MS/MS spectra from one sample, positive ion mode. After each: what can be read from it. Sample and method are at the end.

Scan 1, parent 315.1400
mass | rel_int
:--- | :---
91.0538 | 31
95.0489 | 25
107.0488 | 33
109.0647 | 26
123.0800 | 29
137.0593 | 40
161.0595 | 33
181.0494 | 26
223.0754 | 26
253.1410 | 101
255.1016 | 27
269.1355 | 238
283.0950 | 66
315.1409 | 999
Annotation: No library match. No formula scored well. Mass differences fit CH2O2 to 269.1355. Small ions: 109.0647 C7H9O+, 107.0488 C7H7O+, 95.0489 C6H7O+, 91.0538 C7H7+. Observed at 174 s.

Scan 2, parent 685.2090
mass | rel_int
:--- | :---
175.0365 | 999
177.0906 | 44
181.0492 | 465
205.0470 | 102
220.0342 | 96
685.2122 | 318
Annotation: C32H38NaO15+; most likely C32H38O15 as [M+Na]+. No structure assigned. Observed at 180 s.
Assigned peaks: 175.0365: C8H8NaO3+ | 177.0906: C11H13O2+ | 181.0492: C9H9O4+ | 205.0470: C9H10NaO4+ | 685.2122: precursor

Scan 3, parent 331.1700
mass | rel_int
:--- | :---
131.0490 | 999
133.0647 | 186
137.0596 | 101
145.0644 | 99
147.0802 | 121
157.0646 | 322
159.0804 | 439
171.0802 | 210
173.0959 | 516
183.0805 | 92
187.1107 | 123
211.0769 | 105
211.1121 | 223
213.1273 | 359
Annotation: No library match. No formula scored well. Observed at 228 s.

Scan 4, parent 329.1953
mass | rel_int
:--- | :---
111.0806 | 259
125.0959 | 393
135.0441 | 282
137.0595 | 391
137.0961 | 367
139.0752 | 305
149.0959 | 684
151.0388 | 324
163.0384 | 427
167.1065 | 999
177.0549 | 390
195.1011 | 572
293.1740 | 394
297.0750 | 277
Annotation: Best ion formula, uncertain: C17H29O6+. Observed at 205 s.
Assigned peaks: 111.0806: C7H11O+ | 135.0441: C8H7O2+ | 137.0595: C8H9O2+ | 137.0961: C9H13O+ | 139.0752: C8H11O2+ | 149.0959: C10H13O+ | 151.0388: C8H7O3+ | 163.0384: C9H7O3+ | 167.1065: C10H15O2+ | 177.0549: C10H9O3+ | 195.1011: C11H15O3+ | 293.1740: C17H25O4+ (loss of 2 H2O)

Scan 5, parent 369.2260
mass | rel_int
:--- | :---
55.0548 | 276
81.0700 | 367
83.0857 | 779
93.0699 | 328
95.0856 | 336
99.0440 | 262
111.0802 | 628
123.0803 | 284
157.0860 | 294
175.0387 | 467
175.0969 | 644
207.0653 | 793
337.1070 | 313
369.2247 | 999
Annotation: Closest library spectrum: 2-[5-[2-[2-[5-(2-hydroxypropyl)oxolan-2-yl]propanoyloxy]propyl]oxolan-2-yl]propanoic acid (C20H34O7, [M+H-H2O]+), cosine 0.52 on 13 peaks; too weak to name it. Ranked ion formulas (unconfirmed): C20H33O6+ 0.54. Assuming C20H33O6+: fragments: 175.0969 C8H15O4+, 175.0387 C10H7O3+, 157.0860 C8H13O3+, 111.0802 C7H11O+, 99.0440 C5H7O2+, 95.0856 C7H11+, 93.0699 C7H9+, 83.0857 C6H11+, 81.0700 C6H9+, 55.0548 C4H7+. Observed at 242 s.

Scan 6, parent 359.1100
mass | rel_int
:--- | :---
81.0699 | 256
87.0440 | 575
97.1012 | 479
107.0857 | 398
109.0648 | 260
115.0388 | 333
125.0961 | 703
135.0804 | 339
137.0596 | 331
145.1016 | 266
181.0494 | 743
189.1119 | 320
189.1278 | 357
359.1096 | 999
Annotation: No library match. No formula scored well. Small ions: 145.1016 C11H13+, 115.0388 C5H7O3+, 109.0648 C7H9O+, 107.0857 C8H11+, 97.1012 C7H13+, 87.0440 C4H7O2+, 81.0699 C6H9+. Observed at 220 s.

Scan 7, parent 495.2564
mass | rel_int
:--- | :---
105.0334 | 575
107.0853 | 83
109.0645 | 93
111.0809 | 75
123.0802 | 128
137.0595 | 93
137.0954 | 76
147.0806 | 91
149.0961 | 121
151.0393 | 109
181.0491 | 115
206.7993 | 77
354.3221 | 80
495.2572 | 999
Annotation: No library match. No formula scored well. Small ions: 149.0961 C10H13O+, 109.0645 C7H9O+, 107.0853 C8H11+. Observed at 217 s.

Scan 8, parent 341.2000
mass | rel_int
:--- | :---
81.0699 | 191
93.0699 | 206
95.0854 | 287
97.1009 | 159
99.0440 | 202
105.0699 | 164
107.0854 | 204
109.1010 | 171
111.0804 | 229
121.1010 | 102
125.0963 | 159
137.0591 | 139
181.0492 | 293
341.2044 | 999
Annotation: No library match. No formula scored well. Small ions: 111.0804 C7H11O+, 109.1010 C8H13+, 107.0854 C8H11+, 105.0699 C8H9+, 99.0440 C5H7O2+, 97.1009 C7H13+, 95.0854 C7H11+, 93.0699 C7H9+, 81.0699 C6H9+. Observed at 259 s.

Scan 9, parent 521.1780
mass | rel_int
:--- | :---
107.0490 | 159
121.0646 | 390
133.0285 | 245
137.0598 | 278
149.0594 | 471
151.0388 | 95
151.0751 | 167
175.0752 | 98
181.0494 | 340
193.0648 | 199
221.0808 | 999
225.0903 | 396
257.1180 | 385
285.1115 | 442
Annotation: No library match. No formula scored well. Small ions: 137.0598 C8H9O2+, 121.0646 C8H9O+, 107.0490 C7H7O+. Observed at 204 s.

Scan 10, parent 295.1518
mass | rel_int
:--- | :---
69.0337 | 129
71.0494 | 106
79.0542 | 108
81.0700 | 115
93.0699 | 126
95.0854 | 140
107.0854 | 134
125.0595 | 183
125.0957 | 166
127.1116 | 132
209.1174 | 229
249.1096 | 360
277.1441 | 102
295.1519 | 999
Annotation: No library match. Ranked ion formulas (unconfirmed): C14H24NaO5+ 0.15. Mass differences fit C2H6O to 249.1096. Small ions: 127.1116 C8H15O+, 125.0595 C7H9O2+, 107.0854 C8H11+, 95.0854 C7H11+, 93.0699 C7H9+, 81.0700 C6H9+, 79.0542 C6H7+, 71.0494 C4H7O+, 69.0337 C4H5O+. Observed at 231 s.

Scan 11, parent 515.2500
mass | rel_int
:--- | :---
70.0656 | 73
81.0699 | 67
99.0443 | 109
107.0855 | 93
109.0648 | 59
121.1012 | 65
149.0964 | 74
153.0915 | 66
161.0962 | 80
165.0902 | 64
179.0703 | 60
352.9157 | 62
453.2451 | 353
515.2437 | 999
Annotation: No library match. No formula scored well. Small ions: 149.0964 C10H13O+, 109.0648 C7H9O+, 107.0855 C8H11+, 99.0443 C5H7O2+, 81.0699 C6H9+, 70.0656 C4H8N+. Often a marker: 70.0656 (proline immonium); isomers are possible. Observed at 248 s.

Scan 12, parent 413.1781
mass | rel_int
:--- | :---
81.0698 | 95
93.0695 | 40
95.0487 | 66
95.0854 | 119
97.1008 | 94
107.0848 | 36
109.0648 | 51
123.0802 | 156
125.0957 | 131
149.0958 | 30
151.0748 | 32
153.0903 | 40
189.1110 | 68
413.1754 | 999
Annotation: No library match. No formula scored well. Small ions: 149.0958 C10H13O+, 109.0648 C7H9O+, 97.1008 C7H13+, 95.0854 C7H11+, 95.0487 C6H7O+, 93.0695 C7H9+, 81.0698 C6H9+. Observed at 231 s.

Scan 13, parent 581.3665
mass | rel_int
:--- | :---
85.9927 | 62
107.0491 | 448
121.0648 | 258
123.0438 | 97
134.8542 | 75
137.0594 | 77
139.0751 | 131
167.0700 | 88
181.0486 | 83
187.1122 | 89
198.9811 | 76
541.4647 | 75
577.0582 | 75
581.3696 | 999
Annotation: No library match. No formula scored well. Small ions: 123.0438 C7H7O2+, 121.0648 C8H9O+, 107.0491 C7H7O+. Observed at 236 s.

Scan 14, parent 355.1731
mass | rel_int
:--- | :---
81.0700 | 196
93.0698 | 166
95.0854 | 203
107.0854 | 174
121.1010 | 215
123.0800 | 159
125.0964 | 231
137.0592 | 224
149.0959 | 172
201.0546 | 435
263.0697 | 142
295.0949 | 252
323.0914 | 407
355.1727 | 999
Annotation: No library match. No formula scored well. Small ions: 149.0959 C10H13O+, 107.0854 C8H11+, 95.0854 C7H11+, 93.0698 C7H9+, 81.0700 C6H9+. Observed at 260 s.

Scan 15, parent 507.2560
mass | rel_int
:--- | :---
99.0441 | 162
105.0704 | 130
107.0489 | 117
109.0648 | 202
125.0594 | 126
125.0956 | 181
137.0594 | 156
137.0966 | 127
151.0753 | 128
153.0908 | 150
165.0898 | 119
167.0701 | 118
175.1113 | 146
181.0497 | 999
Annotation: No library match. No formula scored well. Small ions: 151.0753 C9H11O2+, 125.0594 C7H9O2+, 109.0648 C7H9O+, 107.0489 C7H7O+, 99.0441 C5H7O2+. Observed at 235 s.

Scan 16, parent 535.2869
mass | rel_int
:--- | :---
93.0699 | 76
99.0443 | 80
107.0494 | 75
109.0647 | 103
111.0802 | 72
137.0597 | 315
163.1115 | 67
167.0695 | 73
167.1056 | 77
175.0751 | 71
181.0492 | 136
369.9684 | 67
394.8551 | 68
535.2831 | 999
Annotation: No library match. No formula scored well. Small ions: 163.1115 C11H15O+, 137.0597 C8H9O2+, 111.0802 C7H11O+, 109.0647 C7H9O+, 107.0494 C7H7O+, 99.0443 C5H7O2+, 93.0699 C7H9+. Observed at 235 s.

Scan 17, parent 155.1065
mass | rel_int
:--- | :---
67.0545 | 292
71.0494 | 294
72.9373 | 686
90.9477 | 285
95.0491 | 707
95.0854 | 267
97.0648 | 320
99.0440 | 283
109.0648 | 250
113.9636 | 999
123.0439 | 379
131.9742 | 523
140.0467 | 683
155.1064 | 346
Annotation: C9H15O2+; most likely C9H14O2 as [M+H]+. No structure assigned. Observed at 224 s.

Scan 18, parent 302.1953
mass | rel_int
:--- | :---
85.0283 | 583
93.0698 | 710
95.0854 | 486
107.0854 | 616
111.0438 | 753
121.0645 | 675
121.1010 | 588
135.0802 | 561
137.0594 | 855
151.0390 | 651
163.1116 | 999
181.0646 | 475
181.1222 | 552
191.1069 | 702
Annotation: Best ion formula, uncertain: C15H28NO5+. Observed at 197 s.
Assigned peaks: 85.0283: C4H5O2+ | 93.0698: C7H9+ | 95.0854: C7H11+ | 107.0854: C8H11+ | 111.0438: C6H7O2+ | 121.0645: C8H9O+ | 137.0594: C8H9O2+ | 151.0390: C8H7O3+ | 163.1116: C11H15O+ | 181.1222: C11H17O2+ | 191.1069: C12H15O2+

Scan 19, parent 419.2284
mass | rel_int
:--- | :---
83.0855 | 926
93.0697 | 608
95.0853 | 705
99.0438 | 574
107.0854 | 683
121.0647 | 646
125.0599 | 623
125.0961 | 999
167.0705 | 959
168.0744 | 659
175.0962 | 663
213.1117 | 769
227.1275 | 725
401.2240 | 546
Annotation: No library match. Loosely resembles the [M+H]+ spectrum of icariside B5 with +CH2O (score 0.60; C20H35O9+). Ranked ion formulas (unconfirmed): C21H31N4O5+ 0.28. Small ions: 167.0705 C9H11O3+, 125.0599 C7H9O2+, 121.0647 C8H9O+, 107.0854 C8H11+, 99.0438 C5H7O2+, 95.0853 C7H11+, 93.0697 C7H9+, 83.0855 C6H11+. Observed at 263 s.

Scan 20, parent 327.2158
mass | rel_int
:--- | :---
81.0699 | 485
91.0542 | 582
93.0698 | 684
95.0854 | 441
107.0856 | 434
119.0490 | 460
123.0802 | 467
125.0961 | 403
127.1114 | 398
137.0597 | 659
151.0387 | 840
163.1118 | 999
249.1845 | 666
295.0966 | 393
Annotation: C18H31O5+; most likely C18H30O5 as [M+H]+. No structure assigned. Observed at 246 s.
Assigned peaks: 81.0699: C6H9+ | 91.0542: C7H7+ | 93.0698: C7H9+ | 95.0854: C7H11+ | 107.0856: C8H11+ | 119.0490: C8H7O+ | 127.1114: C8H15O+ | 137.0597: C8H9O2+ | 151.0387: C8H7O3+ | 163.1118: C11H15O+ | 249.1845: C16H25O2+ (loss of C2H6O3)

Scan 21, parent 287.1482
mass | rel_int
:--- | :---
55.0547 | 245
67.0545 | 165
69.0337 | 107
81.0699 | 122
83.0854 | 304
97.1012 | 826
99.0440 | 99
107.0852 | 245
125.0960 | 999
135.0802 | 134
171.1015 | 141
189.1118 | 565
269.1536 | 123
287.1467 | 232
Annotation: C14H23O6+; most likely C14H22O6 as [M+H]+. No structure assigned. Observed at 226 s.
Assigned peaks: 55.0547: C4H7+ | 67.0545: C5H7+ | 69.0337: C4H5O+ | 81.0699: C6H9+ | 83.0854: C6H11+ | 97.1012: C7H13+ | 99.0440: C5H7O2+ | 107.0852: C8H11+ | 171.1015: C9H15O3+ | 189.1118: C9H17O4+ (loss of C5H6O2) | 287.1467: precursor

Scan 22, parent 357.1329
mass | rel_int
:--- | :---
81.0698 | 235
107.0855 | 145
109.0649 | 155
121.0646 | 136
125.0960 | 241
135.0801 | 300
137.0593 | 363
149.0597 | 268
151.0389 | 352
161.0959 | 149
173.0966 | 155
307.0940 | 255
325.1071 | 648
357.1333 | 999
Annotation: C20H21O6+; most likely C20H20O6 as [M+H]+. No structure assigned. Observed at 224 s.
Candidates for C20H20O6 [M+H]+, with the chance of each: Denudanolide A, C=CCC1=CC2(OC)OC(=O)C(C1=O)C(c1ccc3c(c1)OCO3)C2C, p=0.21 | not listed, p=0.79
Assigned peaks: 81.0698: C6H9+ | 107.0855: C8H11+ | 109.0649: C7H9O+ | 121.0646: C8H9O+ | 137.0593: C8H9O2+ | 149.0597: C9H9O2+ | 151.0389: C8H7O3+ | 161.0959: C11H13O+ | 173.0966: C12H13O+ | 325.1071: C19H17O5+ (loss of CH4O) | 357.1333: precursor

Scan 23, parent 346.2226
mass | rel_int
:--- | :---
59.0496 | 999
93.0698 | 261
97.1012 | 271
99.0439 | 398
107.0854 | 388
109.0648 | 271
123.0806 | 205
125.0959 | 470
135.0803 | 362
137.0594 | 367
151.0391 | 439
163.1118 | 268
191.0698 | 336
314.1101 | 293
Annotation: Best ion formula, uncertain: C17H32NO6+. This scan alone may not settle the call. Observed at 212 s.
Assigned peaks: 59.0496: C3H7O+ | 93.0698: C7H9+ | 97.1012: C7H13+ | 99.0439: C5H7O2+ | 107.0854: C8H11+ | 109.0648: C7H9O+ | 137.0594: C8H9O2+ | 151.0391: C8H7O3+ | 163.1118: C11H15O+

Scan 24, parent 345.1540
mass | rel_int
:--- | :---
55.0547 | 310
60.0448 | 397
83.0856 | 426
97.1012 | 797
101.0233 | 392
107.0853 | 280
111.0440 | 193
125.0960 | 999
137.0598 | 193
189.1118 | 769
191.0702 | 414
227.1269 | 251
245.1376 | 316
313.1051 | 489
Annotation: Best ion formula, uncertain: C16H25O8+. Observed at 217 s.
Assigned peaks: 55.0547: C4H7+ | 83.0856: C6H11+ | 97.1012: C7H13+ | 101.0233: C4H5O3+ | 107.0853: C8H11+ | 111.0440: C6H7O2+ | 137.0598: C8H9O2+ | 189.1118: C9H17O4+ | 227.1269: C12H19O4+ | 245.1376: C12H21O5+

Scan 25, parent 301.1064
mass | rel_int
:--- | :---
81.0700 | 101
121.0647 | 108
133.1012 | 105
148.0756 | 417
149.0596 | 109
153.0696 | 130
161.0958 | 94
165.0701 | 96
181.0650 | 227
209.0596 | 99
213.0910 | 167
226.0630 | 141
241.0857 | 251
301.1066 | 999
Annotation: Best ion formula, uncertain: C17H17O5+. Observed at 210 s.
Assigned peaks: 81.0700: C6H9+ | 121.0647: C8H9O+ | 133.1012: C10H13+ | 149.0596: C9H9O2+ | 153.0696: C12H9+ | 161.0958: C11H13O+ | 165.0701: C13H9+ | 181.0650: C13H9O+ | 209.0596: C14H9O2+ (loss of C3H8O3) | 213.0910: C14H13O2+ (loss of C3H4O3) | 226.0630: C14H10O3+• | 241.0857: C15H13O3+ (loss of C2H4O2) | 301.1066: precursor

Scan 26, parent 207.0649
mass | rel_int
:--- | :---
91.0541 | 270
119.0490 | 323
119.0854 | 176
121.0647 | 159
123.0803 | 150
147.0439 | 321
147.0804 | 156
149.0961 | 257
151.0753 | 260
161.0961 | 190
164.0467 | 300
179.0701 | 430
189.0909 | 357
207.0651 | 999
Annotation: C11H11O4+; most likely C11H10O4 as [M+H]+. No structure assigned. Observed at 221 s.
Assigned peaks: 91.0541: C7H7+ | 119.0490: C8H7O+ (loss of C3H4O3) | 119.0854: C9H11+ (loss of C2O4) | 121.0647: C8H9O+ (loss of C3H2O3) | 147.0439: C9H7O2+ (loss of C2H4O2) | 151.0753: C9H11O2+ (loss of C2O2) | 164.0467: C9H8O3+• | 179.0701: C10H11O3+ (loss of CO) | 207.0651: precursor

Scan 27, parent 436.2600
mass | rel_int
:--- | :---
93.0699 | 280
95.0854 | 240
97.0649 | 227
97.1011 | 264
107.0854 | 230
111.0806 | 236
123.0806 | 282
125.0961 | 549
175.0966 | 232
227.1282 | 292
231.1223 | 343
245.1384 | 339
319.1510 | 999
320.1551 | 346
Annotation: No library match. No formula scored well. Small ions: 111.0806 C7H11O+, 107.0854 C8H11+, 97.1011 C7H13+, 97.0649 C6H9O+, 95.0854 C7H11+, 93.0699 C7H9+. Observed at 259 s.

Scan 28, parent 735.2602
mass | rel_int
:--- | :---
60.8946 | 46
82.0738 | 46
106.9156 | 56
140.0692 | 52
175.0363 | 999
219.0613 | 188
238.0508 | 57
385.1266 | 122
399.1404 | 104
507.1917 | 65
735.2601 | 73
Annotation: Best ion formula, uncertain: C37H44NaO14+. Observed at 175 s.
Candidates for C37H44O14 [M+Na]+, with the chance of each: COc1cc(C(O)C(CO)Oc2ccc(C(O)C(CO)Oc3ccc(C(O)C(CO)c4ccc(O)c(OC)c4)cc3OC)cc2OC)ccc1O, p=0.13 | not listed, p=0.87
Assigned peaks: 175.0363: C8H8NaO3+ | 385.1266: C19H22NaO7+ | 399.1404: C20H24NaO7+ | 735.2601: precursor

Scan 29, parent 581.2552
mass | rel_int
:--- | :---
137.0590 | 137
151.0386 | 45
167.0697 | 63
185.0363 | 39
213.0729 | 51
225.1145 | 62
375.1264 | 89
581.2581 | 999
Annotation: Best ion formula, uncertain: C27H42NaO12+. Observed at 238 s.
Assigned peaks: 137.0590: C8H9O2+ | 151.0386: C8H7O3+ | 167.0697: C9H11O3+ | 213.0729: C8H14NaO5+ | 375.1264: C14H24NaO10+ | 581.2581: precursor

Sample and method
Species: Homo sapiens
Mass spectrometer: Q Exactive
Preparation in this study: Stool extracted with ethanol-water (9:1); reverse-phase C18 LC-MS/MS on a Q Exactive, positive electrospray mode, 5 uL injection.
Material: stool
Time: visit 1
Method: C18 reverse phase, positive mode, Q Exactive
Treatment: sleep restriction/sleep loss
Extract: ethanol-water (9:1)
Title: ONR Primary - Stool
Repository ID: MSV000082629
